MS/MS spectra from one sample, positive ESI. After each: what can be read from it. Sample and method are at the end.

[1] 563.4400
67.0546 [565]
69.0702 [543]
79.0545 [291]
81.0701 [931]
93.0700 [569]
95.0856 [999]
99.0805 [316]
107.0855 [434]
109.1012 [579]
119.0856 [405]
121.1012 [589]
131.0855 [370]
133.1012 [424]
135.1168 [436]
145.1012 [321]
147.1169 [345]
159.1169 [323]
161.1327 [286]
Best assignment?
Ranked ion formulas (unconfirmed): C33H59N2O5+, score 0.22; C31H64O6P+, score 0.15. By mass alone: 161.1327 C12H17+, 159.1169 C12H15+, 147.1169 C11H15+, 145.1012 C11H13+, 135.1168 C10H15+, 133.1012 C10H13+, 131.0855 C10H11+, 119.0856 C9H11+, 109.1012 C8H13+, 107.0855 C8H11+, 95.0856 C7H11+, 93.0700 C7H9+, 81.0701 C6H9+, 79.0545 C6H7+, 69.0702 C5H9+, 67.0546 C5H7+. Eluted at 5.3 min.

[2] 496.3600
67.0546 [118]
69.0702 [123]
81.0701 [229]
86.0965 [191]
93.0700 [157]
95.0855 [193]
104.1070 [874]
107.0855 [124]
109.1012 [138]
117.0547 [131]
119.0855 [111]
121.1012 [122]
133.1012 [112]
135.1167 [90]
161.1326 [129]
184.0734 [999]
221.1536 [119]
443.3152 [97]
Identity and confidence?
By mass alone: 161.1326 C12H17+, 135.1167 C10H15+, 133.1012 C10H13+, 119.0855 C9H11+, 117.0547 C5H9O3+, 109.1012 C8H13+, 107.0855 C8H11+, 104.1070 C5H14NO+, 95.0855 C7H11+, 93.0700 C7H9+, 86.0965 C5H12N+, 81.0701 C6H9+, 69.0702 C5H9+, 67.0546 C5H7+. Eluted at 5.2 min.

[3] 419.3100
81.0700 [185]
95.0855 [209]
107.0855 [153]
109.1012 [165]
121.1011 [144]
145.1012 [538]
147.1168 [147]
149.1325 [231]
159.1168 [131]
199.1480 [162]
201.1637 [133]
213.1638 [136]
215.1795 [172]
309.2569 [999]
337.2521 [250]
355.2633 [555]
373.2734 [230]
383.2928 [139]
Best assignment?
By mass alone: 159.1168 C12H15+, 149.1325 C11H17+, 147.1168 C11H15+, 145.1012 C11H13+, 109.1012 C8H13+, 107.0855 C8H11+, 95.0855 C7H11+, 81.0700 C6H9+. Eluted at 5.4 min.

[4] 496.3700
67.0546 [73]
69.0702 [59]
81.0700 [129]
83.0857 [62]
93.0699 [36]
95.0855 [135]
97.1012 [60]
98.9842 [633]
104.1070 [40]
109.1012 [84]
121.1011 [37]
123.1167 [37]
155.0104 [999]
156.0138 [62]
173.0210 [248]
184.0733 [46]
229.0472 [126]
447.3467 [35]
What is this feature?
By mass alone: 109.1012 C8H13+, 97.1012 C7H13+, 95.0855 C7H11+, 83.0857 C6H11+, 81.0700 C6H9+, 69.0702 C5H9+, 67.0546 C5H7+. Eluted at 5.3 min.

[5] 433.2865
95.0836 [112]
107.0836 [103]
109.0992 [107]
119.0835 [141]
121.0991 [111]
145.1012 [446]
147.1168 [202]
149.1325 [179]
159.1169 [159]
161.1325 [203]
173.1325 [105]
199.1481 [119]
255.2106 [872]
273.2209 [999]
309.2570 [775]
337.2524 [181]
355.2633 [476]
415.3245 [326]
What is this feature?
By mass alone: 173.1325 C13H17+, 161.1325 C12H17+, 159.1169 C12H15+, 149.1325 C11H17+, 147.1168 C11H15+, 145.1012 C11H13+. Eluted at 5.3 min.

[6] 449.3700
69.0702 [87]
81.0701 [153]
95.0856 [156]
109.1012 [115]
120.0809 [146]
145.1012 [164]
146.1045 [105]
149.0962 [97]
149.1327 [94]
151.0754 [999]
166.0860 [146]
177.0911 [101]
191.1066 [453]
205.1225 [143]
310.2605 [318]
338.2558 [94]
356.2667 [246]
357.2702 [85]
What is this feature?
Ranked ion formulas (unconfirmed): C27H49N2O3+, score 0.10. By mass alone: 149.1327 C11H17+, 145.1012 C11H13+, 120.0809 C8H10N+, 109.1012 C8H13+, 95.0856 C7H11+, 81.0701 C6H9+, 69.0702 C5H9+. Eluted at 5.4 min.

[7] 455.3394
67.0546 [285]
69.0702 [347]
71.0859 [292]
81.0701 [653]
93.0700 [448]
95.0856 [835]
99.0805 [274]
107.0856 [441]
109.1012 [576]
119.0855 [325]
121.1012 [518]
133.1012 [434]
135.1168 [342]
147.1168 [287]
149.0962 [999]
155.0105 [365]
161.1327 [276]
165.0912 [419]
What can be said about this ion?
Ranked ion formulas (unconfirmed): C26H47O6+, score 0.24. By mass alone: 161.1327 C12H17+, 147.1168 C11H15+, 135.1168 C10H15+, 133.1012 C10H13+, 119.0855 C9H11+, 109.1012 C8H13+, 107.0856 C8H11+, 95.0856 C7H11+, 93.0700 C7H9+, 81.0701 C6H9+, 71.0859 C5H11+, 69.0702 C5H9+, 67.0546 C5H7+. Eluted at 5.3 min.

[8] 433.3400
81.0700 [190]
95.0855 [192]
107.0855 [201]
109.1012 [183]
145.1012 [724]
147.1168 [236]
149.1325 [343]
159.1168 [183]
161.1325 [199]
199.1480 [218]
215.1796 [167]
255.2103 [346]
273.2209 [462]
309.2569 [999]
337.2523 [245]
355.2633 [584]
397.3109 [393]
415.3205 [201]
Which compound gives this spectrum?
Best ion formula, uncertain: C26H45N2O3+. Another ion of the same compound would help confirm this. Eluted at 5.2 min.
Fragment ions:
81.0700: C6H9+
95.0855: C7H11+
107.0855: C8H11+
109.1012: C8H13+
145.1012: C11H13+
147.1168: C11H15+
149.1325: C11H17+
159.1168: C12H15+
161.1325: C12H17+
199.1480: C15H19+
215.1796: C16H23+
255.2103: C19H27+
273.2209: C19H29O+
309.2569: C23H33+
337.2523: C24H33O+
355.2633: C24H35O2+

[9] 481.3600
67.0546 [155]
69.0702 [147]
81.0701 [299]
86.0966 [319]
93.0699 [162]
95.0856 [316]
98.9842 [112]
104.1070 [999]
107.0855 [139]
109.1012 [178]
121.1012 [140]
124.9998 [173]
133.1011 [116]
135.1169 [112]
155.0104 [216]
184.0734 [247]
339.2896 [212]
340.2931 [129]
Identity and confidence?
By mass alone: 135.1169 C10H15+, 133.1011 C10H13+, 109.1012 C8H13+, 107.0855 C8H11+, 104.1070 C5H14NO+, 95.0856 C7H11+, 93.0699 C7H9+, 86.0966 C5H12N+, 81.0701 C6H9+, 69.0702 C5H9+, 67.0546 C5H7+. Eluted at 5.2 min.

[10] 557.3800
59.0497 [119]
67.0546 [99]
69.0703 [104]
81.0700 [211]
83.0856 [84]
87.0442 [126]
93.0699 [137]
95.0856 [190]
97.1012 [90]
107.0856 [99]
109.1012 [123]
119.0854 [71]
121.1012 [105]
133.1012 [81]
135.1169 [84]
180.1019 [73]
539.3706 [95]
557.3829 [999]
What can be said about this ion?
Best ion formula, uncertain: C32H54NaO6+. Another ion of the same compound would help confirm this. Eluted at 5.3 min.
Fragment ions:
59.0497: C3H7O+
67.0546: C5H7+
69.0703: C5H9+
81.0700: C6H9+
83.0856: C6H11+
87.0442: C4H7O2+
93.0699: C7H9+
95.0856: C7H11+
97.1012: C7H13+
107.0856: C8H11+
109.1012: C8H13+
119.0854: C9H11+
133.1012: C10H13+
135.1169: C10H15+
539.3706: C32H52NaO5+
557.3829: precursor

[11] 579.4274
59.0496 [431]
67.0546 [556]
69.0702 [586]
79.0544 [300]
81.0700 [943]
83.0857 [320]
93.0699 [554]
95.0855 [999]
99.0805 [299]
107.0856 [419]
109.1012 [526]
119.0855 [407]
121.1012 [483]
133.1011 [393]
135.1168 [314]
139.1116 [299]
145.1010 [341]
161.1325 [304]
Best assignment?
Likely formula C30H56O9 ([M+NH4]+, ion C30H60NO9+). What was isolated is the M+1 isotope of that ion. Eluted at 5.4 min.

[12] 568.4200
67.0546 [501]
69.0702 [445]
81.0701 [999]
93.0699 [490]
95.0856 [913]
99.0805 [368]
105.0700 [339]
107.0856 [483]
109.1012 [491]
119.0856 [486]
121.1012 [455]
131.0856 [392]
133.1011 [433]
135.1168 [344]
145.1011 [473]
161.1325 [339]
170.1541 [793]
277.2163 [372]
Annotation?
Best ion formula, uncertain: C32H58NO7+. Eluted at 5.2 min.
Fragment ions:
67.0546: C5H7+
69.0702: C5H9+
81.0701: C6H9+
93.0699: C7H9+
95.0856: C7H11+
99.0805: C6H11O+
105.0700: C8H9+
107.0856: C8H11+
109.1012: C8H13+
119.0856: C9H11+
131.0856: C10H11+
133.1011: C10H13+
135.1168: C10H15+
145.1011: C11H13+
161.1325: C12H17+
170.1541: C10H20NO+
277.2163: C18H29O2+

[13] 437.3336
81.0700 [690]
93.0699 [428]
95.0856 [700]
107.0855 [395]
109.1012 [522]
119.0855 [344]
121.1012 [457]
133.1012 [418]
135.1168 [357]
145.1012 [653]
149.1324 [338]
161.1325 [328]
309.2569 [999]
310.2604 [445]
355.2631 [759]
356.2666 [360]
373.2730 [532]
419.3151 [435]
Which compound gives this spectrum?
Ranked ion formulas (unconfirmed): C25H45N2O4+, score 0.13. By mass alone: 161.1325 C12H17+, 149.1324 C11H17+, 145.1012 C11H13+, 135.1168 C10H15+, 133.1012 C10H13+, 119.0855 C9H11+, 109.1012 C8H13+, 107.0855 C8H11+, 95.0856 C7H11+, 93.0699 C7H9+, 81.0700 C6H9+. Eluted at 5.4 min.

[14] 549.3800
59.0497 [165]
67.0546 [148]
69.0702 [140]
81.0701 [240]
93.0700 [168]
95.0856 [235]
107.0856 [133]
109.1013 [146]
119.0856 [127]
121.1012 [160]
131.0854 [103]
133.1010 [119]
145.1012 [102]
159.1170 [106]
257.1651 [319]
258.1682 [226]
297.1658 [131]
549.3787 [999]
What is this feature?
Ion formula C32H53O7+; adduct and structure open. Another ion of the same compound would help confirm this. Eluted at 5.3 min.
Fragment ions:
59.0497: C3H7O+
67.0546: C5H7+
69.0702: C5H9+
81.0701: C6H9+
93.0700: C7H9+
95.0856: C7H11+
107.0856: C8H11+
109.1013: C8H13+
119.0856: C9H11+
131.0854: C10H11+
133.1010: C10H13+
145.1012: C11H13+
159.1170: C12H15+
297.1658: C23H21+
549.3787: precursor

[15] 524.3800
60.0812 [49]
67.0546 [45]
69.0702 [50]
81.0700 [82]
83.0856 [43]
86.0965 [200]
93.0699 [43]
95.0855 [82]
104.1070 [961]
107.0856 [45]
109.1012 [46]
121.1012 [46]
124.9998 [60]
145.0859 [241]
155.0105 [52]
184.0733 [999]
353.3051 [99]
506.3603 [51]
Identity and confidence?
By mass alone: 104.1070 C5H14NO+, 95.0855 C7H11+, 86.0965 C5H12N+, 81.0700 C6H9+. Eluted at 5.4 min.

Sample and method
Sample origin: Homo sapiens
Acquired on: Q Exactive
Run details: clinical group: healthy; method: C18 positive ESI, Q Exactive; extract: ethanol-water (9:1); material: feces
Study: Amerindians UrbanizationGradient
Keywords: feces, urine, skin, urban
Accession: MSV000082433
